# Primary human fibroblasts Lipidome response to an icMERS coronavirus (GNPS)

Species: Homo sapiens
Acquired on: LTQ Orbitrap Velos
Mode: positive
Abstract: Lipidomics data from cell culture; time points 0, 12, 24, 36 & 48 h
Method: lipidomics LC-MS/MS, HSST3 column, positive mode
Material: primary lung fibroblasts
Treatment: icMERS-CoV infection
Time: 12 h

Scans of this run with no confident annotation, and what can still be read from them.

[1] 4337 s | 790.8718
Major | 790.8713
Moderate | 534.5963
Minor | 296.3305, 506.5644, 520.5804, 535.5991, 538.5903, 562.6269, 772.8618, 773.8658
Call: Tentatively N,N-dioctadecyloctadecan-1-amine oxide, CCCCCCCCCCCCCCCCCC[N+]([O-])(CCCCCCCCCCCCCCCCCC)CCCCCCCCCCCCCCCCCC or a related isomer (C54H111NO, [M+H]+). Confidence 0.60.
Candidates for C54H111NO [M+H]+, with the chance of each: N,N-dioctadecyloctadecan-1-amine oxide, CCCCCCCCCCCCCCCCCC[N+]([O-])(CCCCCCCCCCCCCCCCCC)CCCCCCCCCCCCCCCCCC (60%); not listed (40%)
Peak formulas, by exact mass: 296.3305 C20H42N+; 506.5644 C35H72N+; 520.5804 C36H74N+; 534.5963 C37H76N+; 538.5903 C36H76NO+; 562.6269 C39H80N+; 772.8618 C54H110N+; 790.8713 C54H112NO+ (precursor)

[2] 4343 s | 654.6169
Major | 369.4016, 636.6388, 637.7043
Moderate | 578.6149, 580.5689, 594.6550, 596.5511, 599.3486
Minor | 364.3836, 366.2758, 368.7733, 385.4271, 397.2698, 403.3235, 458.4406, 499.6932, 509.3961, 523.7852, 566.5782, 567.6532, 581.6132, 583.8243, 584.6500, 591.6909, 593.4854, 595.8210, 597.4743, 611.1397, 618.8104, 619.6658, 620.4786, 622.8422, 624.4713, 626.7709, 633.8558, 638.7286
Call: Tentative composition C44H80NO2+. This scan alone may not settle the call.

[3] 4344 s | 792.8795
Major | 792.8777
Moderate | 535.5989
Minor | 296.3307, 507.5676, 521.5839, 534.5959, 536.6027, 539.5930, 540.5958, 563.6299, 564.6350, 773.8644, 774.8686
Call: Tentative composition C54H112NO+. What was isolated is the M+2 isotope of that ion.

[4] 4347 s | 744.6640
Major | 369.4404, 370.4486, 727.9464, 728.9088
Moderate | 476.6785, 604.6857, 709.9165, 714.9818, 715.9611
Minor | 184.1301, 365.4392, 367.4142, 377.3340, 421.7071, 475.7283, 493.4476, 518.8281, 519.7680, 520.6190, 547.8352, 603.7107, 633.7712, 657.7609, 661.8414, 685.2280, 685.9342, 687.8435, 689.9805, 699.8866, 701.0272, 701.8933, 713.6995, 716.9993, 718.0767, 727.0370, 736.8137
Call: Tentative composition C51H86NO2+.

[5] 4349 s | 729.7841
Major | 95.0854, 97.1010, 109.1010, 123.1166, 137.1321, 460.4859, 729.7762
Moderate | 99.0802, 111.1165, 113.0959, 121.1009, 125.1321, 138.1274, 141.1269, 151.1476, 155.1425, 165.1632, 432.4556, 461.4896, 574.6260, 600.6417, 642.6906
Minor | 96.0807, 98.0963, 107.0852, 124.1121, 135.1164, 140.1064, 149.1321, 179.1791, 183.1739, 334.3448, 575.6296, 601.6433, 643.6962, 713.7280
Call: Small ions: 165.1632 C12H21+, 151.1476 C11H19+, 149.1321 C11H17+, 138.1274 C9H16N+, 137.1321 C10H17+, 135.1164 C10H15+, 125.1321 C9H17+, 124.1121 C8H14N+, 123.1166 C9H15+, 121.1009 C9H13+, 111.1165 C8H15+, 109.1010 C8H13+, 107.0852 C8H11+, 98.0963 C6H12N+, 97.1010 C7H13+, 96.0807 C6H10N+, 95.0854 C7H11+.

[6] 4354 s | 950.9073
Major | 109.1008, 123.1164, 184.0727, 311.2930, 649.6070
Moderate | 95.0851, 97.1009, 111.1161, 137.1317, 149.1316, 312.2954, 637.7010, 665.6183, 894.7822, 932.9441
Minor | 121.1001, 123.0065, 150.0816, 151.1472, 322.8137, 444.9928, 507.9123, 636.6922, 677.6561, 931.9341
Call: Small ions: 151.1472 C11H19+, 149.1316 C11H17+, 137.1317 C10H17+, 123.1164 C9H15+, 111.1161 C8H15+, 109.1008 C8H13+, 97.1009 C7H13+, 95.0851 C7H11+.

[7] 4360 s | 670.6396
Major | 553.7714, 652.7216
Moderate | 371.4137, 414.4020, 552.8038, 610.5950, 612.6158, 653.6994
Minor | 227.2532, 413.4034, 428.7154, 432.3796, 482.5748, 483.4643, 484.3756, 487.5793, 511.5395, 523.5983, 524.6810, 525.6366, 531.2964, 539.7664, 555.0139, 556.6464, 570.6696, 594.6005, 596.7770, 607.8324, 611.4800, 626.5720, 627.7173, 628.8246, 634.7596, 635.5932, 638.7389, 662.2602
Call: Reads as inorganic or metal-containing ion. This scan alone may not settle the call. Confidence 0.78.

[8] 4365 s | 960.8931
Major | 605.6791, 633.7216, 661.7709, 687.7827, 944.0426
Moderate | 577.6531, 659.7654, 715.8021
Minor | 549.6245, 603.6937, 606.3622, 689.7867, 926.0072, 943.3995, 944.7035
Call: The ion is C61H118NO6+. This scan alone may not settle the call. Confidence 0.96.
Peak formulas, by exact mass: 633.7216 C45H93+; 715.8021 C51H103+

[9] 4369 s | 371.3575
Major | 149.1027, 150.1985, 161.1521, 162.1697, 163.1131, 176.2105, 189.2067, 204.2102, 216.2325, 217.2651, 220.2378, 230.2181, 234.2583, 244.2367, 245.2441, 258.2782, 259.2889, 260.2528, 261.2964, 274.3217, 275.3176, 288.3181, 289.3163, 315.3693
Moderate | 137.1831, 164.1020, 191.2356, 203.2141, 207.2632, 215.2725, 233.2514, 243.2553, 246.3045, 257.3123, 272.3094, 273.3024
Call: Tentative composition C27H45+. What was isolated is the M+2 isotope of that ion.

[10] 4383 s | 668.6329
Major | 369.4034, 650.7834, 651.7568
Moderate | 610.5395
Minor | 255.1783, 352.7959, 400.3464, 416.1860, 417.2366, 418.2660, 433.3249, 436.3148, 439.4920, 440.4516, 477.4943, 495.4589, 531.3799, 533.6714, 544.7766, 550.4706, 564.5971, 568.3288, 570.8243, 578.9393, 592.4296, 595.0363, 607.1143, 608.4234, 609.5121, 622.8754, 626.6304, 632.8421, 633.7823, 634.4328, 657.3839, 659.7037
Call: Tentative composition C45H82NO2+. This scan alone may not settle the call.

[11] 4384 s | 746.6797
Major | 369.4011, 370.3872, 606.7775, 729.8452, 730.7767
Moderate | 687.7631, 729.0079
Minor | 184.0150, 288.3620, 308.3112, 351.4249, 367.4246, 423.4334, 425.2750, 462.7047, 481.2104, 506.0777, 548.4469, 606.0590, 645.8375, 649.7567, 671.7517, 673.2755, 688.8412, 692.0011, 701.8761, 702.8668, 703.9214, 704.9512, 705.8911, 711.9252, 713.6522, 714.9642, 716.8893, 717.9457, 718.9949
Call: Tentative composition C51H88NO2+. This scan alone may not settle the call.

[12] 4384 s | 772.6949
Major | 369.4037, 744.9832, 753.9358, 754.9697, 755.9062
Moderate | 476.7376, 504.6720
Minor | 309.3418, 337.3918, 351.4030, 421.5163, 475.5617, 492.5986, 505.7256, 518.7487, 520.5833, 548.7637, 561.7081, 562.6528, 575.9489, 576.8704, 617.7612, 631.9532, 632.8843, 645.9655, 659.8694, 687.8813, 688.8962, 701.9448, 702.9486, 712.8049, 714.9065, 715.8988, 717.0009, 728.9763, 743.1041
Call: Tentative composition C53H90NO2+. This scan alone may not settle the call.

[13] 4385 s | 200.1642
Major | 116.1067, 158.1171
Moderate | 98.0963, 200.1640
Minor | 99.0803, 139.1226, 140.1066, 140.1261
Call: Likely formula C11H21NO2 ([M+H]+, ion C11H22NO2+). Confidence 0.74.
Peak formulas, by exact mass: 98.0963 C6H12N+; 116.1067 C6H14NO+; 140.1066 C8H14NO+; 158.1171 C8H16NO2+; 200.1640 C11H22NO2+ (precursor)

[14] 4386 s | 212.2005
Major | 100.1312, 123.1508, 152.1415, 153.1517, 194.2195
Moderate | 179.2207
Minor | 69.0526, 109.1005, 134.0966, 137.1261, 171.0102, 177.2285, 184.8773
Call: Tentative composition C13H26NO+. Much of the strong signal is not assigned to this ion.

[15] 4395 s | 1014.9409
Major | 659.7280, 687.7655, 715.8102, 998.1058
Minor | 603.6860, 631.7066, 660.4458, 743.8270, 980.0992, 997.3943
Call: Tentative composition C65H124NO6+. This scan alone may not settle the call.

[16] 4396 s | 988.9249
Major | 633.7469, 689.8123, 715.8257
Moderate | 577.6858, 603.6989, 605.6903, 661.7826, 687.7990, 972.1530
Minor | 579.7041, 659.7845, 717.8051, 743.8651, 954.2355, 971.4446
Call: Tentative composition C63H122NO6+. This scan alone may not settle the call.
